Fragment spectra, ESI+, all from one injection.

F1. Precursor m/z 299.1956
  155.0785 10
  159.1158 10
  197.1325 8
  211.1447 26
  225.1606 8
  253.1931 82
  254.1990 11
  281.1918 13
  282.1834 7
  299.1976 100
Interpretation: Candidate ion formulas, none certain: C15H27N2O4+, score 0.78. Top candidate: [M+H]+ of C15H26N2O4. Assuming C15H27N2O4+: main product ions: 253.1931 C14H25N2O2+, 225.1606 C12H21N2O2+, 211.1447 C11H19N2O2+, 159.1158 C12H15+. Elutes at 5.3 min.

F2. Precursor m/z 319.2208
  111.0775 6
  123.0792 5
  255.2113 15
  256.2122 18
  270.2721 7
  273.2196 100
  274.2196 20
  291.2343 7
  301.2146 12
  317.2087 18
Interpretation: Candidate ion formulas, none certain: C15H31N2O5+, score 0.20. Elutes at 5.3 min.

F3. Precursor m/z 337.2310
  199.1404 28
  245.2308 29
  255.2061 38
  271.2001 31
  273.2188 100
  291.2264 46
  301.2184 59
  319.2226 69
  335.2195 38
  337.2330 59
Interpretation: Ion formula probably C20H31O4+. The selected precursor is its M+2 isotope peak. Elutes at 5.4 min.

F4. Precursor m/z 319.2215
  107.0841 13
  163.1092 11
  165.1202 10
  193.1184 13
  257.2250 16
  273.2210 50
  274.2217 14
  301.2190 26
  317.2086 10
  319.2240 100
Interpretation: Not annotated. Elutes at 5.4 min.

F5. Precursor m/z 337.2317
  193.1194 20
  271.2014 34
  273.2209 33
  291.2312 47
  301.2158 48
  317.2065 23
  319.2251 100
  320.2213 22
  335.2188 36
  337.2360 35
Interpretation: Ion formula probably C20H31O4+. The selected precursor is its M+2 isotope peak. Elutes at 5.4 min.

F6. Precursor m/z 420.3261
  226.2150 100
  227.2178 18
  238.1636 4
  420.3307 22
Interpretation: Tentatively CCCCCCCCCCCC(=O)NCCOCCOCCOCCOCCO or a related isomer (C22H45NO6, [M+H]+). A better scan would help confirm this. Elutes at 5.4 min.
Ranked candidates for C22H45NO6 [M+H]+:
- 0.54 CCCCCCCCCCCC(=O)NCCOCCOCCOCCOCCO
- 0.46 other
Fragment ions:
- 420.3307 = C22H46NO6+ precursor
- 238.1636 = C10H24NO5+ (loss of C12H22O)
- 226.2150 = C14H28NO+ (loss of C8H18O5)

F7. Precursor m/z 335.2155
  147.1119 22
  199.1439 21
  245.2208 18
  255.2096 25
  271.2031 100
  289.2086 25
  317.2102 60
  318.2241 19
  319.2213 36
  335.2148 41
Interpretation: Ion formula probably C20H29O4+. The selected precursor is its M+2 isotope peak. Elutes at 5.4 min.

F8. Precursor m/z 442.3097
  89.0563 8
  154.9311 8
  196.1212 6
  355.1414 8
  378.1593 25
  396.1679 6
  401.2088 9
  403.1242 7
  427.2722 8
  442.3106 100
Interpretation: Ion formula probably C22H45NNaO6+. This ion alone may not settle the call. Elutes at 5.4 min.

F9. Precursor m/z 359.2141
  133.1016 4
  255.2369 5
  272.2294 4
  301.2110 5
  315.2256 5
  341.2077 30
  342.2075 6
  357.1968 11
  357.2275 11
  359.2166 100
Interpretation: Ion formula probably C21H28FN2O2+. Elutes at 5.4 min.

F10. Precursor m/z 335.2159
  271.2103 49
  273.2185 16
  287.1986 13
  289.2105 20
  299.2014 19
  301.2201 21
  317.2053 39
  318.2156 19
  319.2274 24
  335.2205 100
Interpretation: Ion formula probably C20H29O4+. The selected precursor is its M+2 isotope peak. Elutes at 5.5 min.

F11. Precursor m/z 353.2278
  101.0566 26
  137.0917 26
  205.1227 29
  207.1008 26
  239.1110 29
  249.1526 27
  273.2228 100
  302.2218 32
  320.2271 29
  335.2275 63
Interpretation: Ion formula probably C20H33O5+. A better scan would help confirm this. Much of the strong signal is not assigned to this ion. Elutes at 5.5 min.

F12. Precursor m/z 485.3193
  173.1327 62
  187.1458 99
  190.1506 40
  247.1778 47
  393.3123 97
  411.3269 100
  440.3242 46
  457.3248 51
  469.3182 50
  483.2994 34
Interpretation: Losses from the precursor: CO to 457.3248. Elutes at 5.5 min.

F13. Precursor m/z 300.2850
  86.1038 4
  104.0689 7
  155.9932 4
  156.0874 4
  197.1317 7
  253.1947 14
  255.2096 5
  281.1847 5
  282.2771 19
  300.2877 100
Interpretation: Fragments with one fitting formula: 104.0689 C4H10NO2+. Elutes at 5.5 min.

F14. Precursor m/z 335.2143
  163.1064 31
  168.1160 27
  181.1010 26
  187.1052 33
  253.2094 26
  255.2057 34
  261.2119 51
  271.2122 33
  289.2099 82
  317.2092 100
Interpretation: Losses from the precursor: CH2O2 to 289.2099, C2H2O3 to 261.2119. Elutes at 5.5 min.

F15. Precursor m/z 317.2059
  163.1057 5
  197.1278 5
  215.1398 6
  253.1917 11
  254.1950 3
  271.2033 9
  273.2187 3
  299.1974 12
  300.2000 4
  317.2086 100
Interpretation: Ion formula probably C20H27O3+. The selected precursor is its M+2 isotope peak. Elutes at 5.6 min.

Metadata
Species: Homo sapiens
Instrument: maXis
Preparation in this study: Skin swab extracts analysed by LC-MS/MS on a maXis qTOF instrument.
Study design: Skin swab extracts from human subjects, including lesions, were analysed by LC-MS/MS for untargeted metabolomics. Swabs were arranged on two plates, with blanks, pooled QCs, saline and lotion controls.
Material: skin swab extract
Project: skin swabs
